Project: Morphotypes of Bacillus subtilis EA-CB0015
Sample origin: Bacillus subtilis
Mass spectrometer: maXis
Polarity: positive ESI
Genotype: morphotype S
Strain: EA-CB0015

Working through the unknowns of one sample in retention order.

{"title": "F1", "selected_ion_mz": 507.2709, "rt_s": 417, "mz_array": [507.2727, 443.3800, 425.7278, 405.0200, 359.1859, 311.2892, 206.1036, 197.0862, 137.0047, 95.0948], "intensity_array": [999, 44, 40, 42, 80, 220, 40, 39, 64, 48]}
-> Tentative composition C29H40NaO6+. Another ion of the same compound would help confirm this.

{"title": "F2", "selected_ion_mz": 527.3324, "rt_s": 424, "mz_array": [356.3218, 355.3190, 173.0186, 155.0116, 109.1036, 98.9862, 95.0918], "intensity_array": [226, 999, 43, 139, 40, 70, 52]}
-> Likely the lipid LPG 19:0 (C25H51O9P, [M+H]+).

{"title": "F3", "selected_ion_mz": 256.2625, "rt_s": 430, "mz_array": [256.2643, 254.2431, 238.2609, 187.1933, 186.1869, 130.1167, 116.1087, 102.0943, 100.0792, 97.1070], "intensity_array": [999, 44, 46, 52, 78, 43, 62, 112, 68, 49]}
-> C16H34NO+; most likely C16H33NO as [M+H]+. No structure assigned.

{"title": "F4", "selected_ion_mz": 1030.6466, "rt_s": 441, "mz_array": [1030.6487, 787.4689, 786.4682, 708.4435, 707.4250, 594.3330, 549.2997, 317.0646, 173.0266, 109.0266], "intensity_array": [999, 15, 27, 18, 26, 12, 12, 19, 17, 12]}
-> C51H89N7NaO13+; most likely C51H89N7O13 as [M+Na]+. No structure assigned. This scan alone may not settle the call.
Possible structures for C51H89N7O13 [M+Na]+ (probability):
Surfactin A, CC(C)CCCCCCCC1CC(=O)NC(CCC(=O)O)C(=O)NC(CC(C)C)C(=O)NC(CC(C)C)C(=O)NC(C(C)C)C(=O)NC(CC(=O)O)C(=O)NC(CC(C)C)C(=O)NC(CC(C)C)C(=O)O1 0.12
CCC(C)CCCCCCC1CC(=O)NC(CCC(=O)O)C(=O)NC(CC(C)C)C(=O)NC(CC(C)C)C(=O)NC(C(C)C)C(=O)NC(CC(=O)O)C(=O)NC(CC(C)C)C(=O)NC(CC(C)C)C(=O)O1 0.03
something else 0.85

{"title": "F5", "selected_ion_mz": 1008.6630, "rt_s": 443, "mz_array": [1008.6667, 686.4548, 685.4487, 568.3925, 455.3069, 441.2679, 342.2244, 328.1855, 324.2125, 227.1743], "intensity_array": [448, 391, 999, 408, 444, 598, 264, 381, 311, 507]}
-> [M+H]+ of C51H89N7O13; probably Surfactin A, CC(C)CCCCCCCC1CC(=O)NC(CCC(=O)O)C(=O)NC(CC(C)C)C(=O)NC(CC(C)C)C(=O)NC(C(C)C)C(=O)NC(CC(=O)O)C(=O)NC(CC(C)C)C(=O)NC(CC(C)C)C(=O)O1 or a near isomer.
Possible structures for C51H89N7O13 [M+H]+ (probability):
Surfactin A, CC(C)CCCCCCCC1CC(=O)NC(CCC(=O)O)C(=O)NC(CC(C)C)C(=O)NC(CC(C)C)C(=O)NC(C(C)C)C(=O)NC(CC(=O)O)C(=O)NC(CC(C)C)C(=O)NC(CC(C)C)C(=O)O1 0.13
CCC(C)CCCCCCC1CC(=O)NC(CCC(=O)O)C(=O)NC(CC(C)C)C(=O)NC(CC(C)C)C(=O)NC(C(C)C)C(=O)NC(CC(=O)O)C(=O)NC(CC(C)C)C(=O)NC(CC(C)C)C(=O)O1 0.07
CCC(C)C1NC(=O)C(CC(C)C)NC(=O)C(CC(=O)O)NC(=O)C(C(C)C)NC(=O)C(CC(C)C)NC(=O)C(CC(C)C)NC(=O)C(CCC(=O)O)NC(=O)CC(CCCCCCCC(C)C)OC1=O 0.05
something else 0.75

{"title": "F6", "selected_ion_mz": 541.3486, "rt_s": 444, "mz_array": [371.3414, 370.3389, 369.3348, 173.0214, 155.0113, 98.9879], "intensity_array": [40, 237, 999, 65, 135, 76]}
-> Tentatively the lipid LPG 20:0 (C26H53O9P, [M+H]+).

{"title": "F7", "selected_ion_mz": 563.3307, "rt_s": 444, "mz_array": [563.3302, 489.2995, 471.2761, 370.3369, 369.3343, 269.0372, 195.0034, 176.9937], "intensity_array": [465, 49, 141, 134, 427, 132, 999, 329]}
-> Tentatively the lipid LPG 20:0 (C26H53O9P, [M+Na]+).

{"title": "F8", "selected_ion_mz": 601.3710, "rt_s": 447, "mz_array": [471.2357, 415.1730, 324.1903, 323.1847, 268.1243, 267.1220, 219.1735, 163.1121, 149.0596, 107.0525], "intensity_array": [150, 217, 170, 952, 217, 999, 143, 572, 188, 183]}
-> C35H53O8+; most likely C35H52O8 as [M+H]+. No structure assigned. Class: Benzene and substituted derivatives.
Possible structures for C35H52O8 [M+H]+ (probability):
CC(C)(C)c1cc(CCC(=O)OCC(CO)(CO)COC(=O)CCc2cc(C(C)(C)C)c(O)c(C(C)(C)C)c2)ccc1O (in silico) 0.12
something else 0.88

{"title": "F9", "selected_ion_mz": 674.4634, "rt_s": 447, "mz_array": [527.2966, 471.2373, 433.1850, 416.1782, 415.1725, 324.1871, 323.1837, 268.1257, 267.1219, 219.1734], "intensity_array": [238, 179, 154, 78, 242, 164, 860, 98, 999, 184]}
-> [M+NH4]+ of C39H60O8, probably CC(C)(C)c1cc(CCC(=O)OCC(CO)(CO)COC(=O)CCc2cc(C(C)(C)C)c(O)c(C(C)(C)C)c2)cc(C(C)(C)C)c1O. Class: Benzene and substituted derivatives.
Possible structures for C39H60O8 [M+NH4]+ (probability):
CC(C)(C)c1cc(CCC(=O)OCC(CO)(CO)COC(=O)CCc2cc(C(C)(C)C)c(O)c(C(C)(C)C)c2)cc(C(C)(C)C)c1O 0.74
something else 0.26

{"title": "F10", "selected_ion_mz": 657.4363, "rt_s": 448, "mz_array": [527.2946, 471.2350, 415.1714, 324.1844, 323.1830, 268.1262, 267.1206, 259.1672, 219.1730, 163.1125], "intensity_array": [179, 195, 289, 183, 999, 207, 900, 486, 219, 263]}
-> Tentative composition C39H61O8+. This scan alone may not settle the call.

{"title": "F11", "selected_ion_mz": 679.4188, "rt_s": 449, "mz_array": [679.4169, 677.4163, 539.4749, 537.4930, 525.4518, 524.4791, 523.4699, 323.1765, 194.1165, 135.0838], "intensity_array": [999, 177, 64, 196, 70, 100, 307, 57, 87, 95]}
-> Ion formula C39H60NaO8+; adduct and structure open. Another ion of the same compound would help confirm this.

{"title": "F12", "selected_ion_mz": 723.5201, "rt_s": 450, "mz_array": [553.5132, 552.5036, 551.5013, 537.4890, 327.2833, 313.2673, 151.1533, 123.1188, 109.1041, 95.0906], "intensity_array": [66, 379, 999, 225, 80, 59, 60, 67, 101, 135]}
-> Tentative composition C38H76O10P+.

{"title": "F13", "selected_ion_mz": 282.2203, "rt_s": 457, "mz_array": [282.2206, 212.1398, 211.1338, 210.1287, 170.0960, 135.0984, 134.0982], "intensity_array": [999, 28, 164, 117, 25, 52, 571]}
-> C20H28N+; most likely C20H27N as [M+H]+. No structure assigned. Class: Benzene and substituted derivatives. This scan alone may not settle the call.
Possible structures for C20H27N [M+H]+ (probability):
N-phenyl-4-(2,4,4-trimethylpentan-2-yl)aniline, CC(C)(C)CC(C)(C)c1ccc(Nc2ccccc2)cc1 0.29
DBDPA, CC(C)(C)c1ccc(Nc2ccc(C(C)(C)C)cc2)cc1 0.03
something else 0.68

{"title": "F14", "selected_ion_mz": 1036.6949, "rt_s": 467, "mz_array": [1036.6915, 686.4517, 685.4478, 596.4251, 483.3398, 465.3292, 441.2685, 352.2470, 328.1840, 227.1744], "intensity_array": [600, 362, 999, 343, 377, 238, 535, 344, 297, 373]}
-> C53H94N7O13+; most likely C53H93N7O13 as [M+H]+. No structure assigned.
Possible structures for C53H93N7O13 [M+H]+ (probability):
Surfactin C, CC(C)CCCCCCCCCC1CC(O)=NC(CCC(=O)O)C(O)=NC(CC(C)C)C(O)=NC(CC(C)C)C(O)=NC(C(C)C)C(O)=NC(CC(=O)O)C(O)=NC(CC(C)C)C(O)=NC(CC(C)C)C(=O)O1 0.11
CCCCCCCCCCCCC1CC(=O)NC(CCC(=O)O)C(=O)NC(CC(C)C)C(=O)NC(CC(C)C)C(=O)NC(C(C)C)C(=O)NC(CC(=O)O)C(=O)NC(CC(C)C)C(=O)NC(CC(C)C)C(=O)O1 0.11
CCC(C)CCCCCCCCC1CC(O)=NC(CCC(=O)O)C(O)=NC(CC(C)C)C(O)=NC(CC(C)C)C(O)=NC(C(C)C)C(O)=NC(CC(=O)O)C(O)=NC(CC(C)C)C(O)=NC(CC(C)C)C(=O)O1 0.06
CC(C)CCCCCCCCCCC1OC(=O)C(CC(C)C)NC(=O)C(CC(C)C)NC(=O)C(CC(=O)O)NC(=O)C(C(C)C)NC(=O)C(CC(C)C)NC(=O)C(CC(C)C)NC(=O)C(CCC(=O)O)NC1=O 0.04
something else 0.68

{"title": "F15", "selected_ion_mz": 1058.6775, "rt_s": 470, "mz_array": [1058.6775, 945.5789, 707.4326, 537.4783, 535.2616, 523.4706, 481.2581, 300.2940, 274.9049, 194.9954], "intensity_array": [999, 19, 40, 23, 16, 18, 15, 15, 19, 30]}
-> [M+Na]+ of C53H93N7O13; probably Surfactin C, CC(C)CCCCCCCCCC1CC(O)=NC(CCC(=O)O)C(O)=NC(CC(C)C)C(O)=NC(CC(C)C)C(O)=NC(C(C)C)C(O)=NC(CC(=O)O)C(O)=NC(CC(C)C)C(O)=NC(CC(C)C)C(=O)O1 or a near isomer. Class: Peptidomimetics. This scan alone may not settle the call.
Possible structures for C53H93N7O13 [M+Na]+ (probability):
Surfactin C, CC(C)CCCCCCCCCC1CC(O)=NC(CCC(=O)O)C(O)=NC(CC(C)C)C(O)=NC(CC(C)C)C(O)=NC(C(C)C)C(O)=NC(CC(=O)O)C(O)=NC(CC(C)C)C(O)=NC(CC(C)C)C(=O)O1 0.72
CCC(C)CCCCCCCCC1CC(O)=NC(CCC(=O)O)C(O)=NC(CC(C)C)C(O)=NC(CC(C)C)C(O)=NC(C(C)C)C(O)=NC(CC(=O)O)C(O)=NC(CC(C)C)C(O)=NC(CC(C)C)C(=O)O1 0.03
something else 0.25

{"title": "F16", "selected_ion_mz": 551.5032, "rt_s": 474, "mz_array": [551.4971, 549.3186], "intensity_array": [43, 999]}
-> Tentative composition C35H67O4+. Some main peaks are unassigned, so the spectrum may be mixed.

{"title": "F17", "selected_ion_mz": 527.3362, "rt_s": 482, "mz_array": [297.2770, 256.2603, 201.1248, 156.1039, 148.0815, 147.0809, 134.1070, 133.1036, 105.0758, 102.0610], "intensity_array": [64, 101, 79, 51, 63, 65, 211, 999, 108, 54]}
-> Tentative composition C32H47O6+. This scan alone may not settle the call. Some main peaks are unassigned, so the spectrum may be mixed.

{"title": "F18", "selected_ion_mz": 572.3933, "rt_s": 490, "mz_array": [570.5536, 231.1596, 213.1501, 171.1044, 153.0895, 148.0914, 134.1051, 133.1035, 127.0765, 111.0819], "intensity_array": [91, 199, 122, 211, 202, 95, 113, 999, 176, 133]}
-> Tentative composition C34H54NO6+. This scan alone may not settle the call. Some main peaks are unassigned, so the spectrum may be mixed.

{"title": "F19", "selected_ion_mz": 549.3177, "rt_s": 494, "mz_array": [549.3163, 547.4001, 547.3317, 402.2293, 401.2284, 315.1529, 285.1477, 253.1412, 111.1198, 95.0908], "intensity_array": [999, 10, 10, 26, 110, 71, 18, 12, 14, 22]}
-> Not annotated.

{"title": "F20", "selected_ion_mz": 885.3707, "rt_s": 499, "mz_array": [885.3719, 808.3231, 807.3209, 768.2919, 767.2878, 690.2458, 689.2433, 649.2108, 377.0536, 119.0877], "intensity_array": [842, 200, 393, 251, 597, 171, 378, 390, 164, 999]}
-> Tentative composition C53H59O8P2+.

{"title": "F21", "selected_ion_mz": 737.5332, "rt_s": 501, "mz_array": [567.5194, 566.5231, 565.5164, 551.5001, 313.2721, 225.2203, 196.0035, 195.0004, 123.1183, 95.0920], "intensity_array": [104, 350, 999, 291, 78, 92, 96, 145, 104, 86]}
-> Tentative composition C39H78O10P+.

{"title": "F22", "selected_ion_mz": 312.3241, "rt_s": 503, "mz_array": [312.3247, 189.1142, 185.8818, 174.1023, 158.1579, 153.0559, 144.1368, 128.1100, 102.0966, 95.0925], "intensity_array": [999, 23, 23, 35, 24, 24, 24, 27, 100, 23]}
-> Ion formula C20H42NO+; adduct and structure open. This scan alone may not settle the call.

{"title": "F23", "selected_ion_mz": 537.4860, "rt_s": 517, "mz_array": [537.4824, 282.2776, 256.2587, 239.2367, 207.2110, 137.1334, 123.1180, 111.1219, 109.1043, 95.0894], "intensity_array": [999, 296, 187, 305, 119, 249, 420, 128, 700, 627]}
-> Fragments with one fitting formula: 137.1334 C10H17+, 123.1180 C9H15+.

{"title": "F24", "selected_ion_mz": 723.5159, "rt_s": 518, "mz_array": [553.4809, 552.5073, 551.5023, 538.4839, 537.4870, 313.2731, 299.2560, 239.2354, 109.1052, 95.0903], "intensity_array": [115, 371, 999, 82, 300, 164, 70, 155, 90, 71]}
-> Tentative composition C38H76O10P+.

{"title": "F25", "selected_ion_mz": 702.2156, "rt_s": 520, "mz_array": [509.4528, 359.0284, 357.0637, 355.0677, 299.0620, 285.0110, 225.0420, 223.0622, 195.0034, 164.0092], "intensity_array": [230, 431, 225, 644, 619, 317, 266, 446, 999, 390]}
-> Likely siloxane background ion. This scan alone may not settle the call.

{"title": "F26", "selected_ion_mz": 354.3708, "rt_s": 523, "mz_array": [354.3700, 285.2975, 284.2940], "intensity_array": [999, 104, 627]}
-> Tentative formulas, best first: C23H48NO+ (34% of fragment height).

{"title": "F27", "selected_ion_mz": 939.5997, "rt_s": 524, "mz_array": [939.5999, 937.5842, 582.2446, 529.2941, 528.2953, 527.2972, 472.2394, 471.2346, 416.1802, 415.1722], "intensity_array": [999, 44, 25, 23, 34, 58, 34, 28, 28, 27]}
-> Tentative composition C56H84NaO10+.
Possible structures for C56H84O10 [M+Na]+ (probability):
CC(C)(C)c1cc(CCC(=O)OCC(CO)(COC(=O)CCc2cc(C(C)(C)C)c(O)c(C(C)(C)C)c2)COC(=O)CCc2cc(C(C)(C)C)c(O)c(C(C)(C)C)c2)cc(C(C)(C)C)c1O 0.38
something else 0.62

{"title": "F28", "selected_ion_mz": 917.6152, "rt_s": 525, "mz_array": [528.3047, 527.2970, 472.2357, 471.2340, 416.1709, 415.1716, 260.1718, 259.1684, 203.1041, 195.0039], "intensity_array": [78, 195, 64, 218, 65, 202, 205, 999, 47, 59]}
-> [M+H]+ of C56H84O10, probably CC(C)(C)c1cc(CCC(=O)OCC(CO)(COC(=O)CCc2cc(C(C)(C)C)c(O)c(C(C)(C)C)c2)COC(=O)CCc2cc(C(C)(C)C)c(O)c(C(C)(C)C)c2)cc(C(C)(C)C)c1O.
Possible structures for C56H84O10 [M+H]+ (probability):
CC(C)(C)c1cc(CCC(=O)OCC(CO)(COC(=O)CCc2cc(C(C)(C)C)c(O)c(C(C)(C)C)c2)COC(=O)CCc2cc(C(C)(C)C)c(O)c(C(C)(C)C)c2)cc(C(C)(C)C)c1O 0.71
something else 0.29

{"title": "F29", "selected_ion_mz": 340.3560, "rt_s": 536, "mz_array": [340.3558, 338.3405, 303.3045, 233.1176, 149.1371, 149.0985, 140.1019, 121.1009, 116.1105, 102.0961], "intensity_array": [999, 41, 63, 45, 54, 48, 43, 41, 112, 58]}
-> Tentative composition C22H46NO+. This scan alone may not settle the call.

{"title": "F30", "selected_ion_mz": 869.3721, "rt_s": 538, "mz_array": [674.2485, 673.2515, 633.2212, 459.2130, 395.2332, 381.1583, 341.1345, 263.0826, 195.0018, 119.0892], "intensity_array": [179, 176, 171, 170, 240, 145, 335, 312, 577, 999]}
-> C53H59O7P2+; most likely C53H58O7P2 as [M+H]+. No structure assigned. This scan alone may not settle the call.
Possible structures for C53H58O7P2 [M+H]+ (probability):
CC(C)(c1ccccc1)c1ccc(OP2OCC3(CO2)COP(=O)(Oc2ccc(C(C)(C)c4ccccc4)cc2C(C)(C)c2ccccc2)OC3)c(C(C)(C)c2ccccc2)c1 (in silico) 0.11
something else 0.89

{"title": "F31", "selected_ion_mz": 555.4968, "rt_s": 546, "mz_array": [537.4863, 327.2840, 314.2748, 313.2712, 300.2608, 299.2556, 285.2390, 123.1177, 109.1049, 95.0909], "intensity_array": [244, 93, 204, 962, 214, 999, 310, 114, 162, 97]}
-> Mass differences fit H2O to 537.4863. Fragments with one fitting formula: 123.1177 C9H15+.

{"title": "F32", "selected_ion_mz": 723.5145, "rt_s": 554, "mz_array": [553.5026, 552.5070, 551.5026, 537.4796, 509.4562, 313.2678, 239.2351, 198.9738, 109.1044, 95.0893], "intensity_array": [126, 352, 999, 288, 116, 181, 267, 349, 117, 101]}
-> C38H76O10P+; most likely C38H75O10P as [M+H]+. No structure assigned. Class: Glycerophospholipids.

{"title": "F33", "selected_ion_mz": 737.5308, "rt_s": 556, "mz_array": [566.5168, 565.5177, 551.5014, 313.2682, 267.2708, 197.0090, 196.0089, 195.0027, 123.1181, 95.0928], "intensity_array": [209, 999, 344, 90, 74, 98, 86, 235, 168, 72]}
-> C39H78O10P+; most likely C39H77O10P as [M+H]+. No structure assigned. Class: Glycerophospholipids.

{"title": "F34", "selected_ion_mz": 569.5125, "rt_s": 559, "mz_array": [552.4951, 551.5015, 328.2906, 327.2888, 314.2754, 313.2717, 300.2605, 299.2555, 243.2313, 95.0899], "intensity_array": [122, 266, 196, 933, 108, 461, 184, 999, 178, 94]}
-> Mass differences fit H2O to 551.5015. Ion formula C35H69O5+; adduct and structure open. This scan alone may not settle the call.
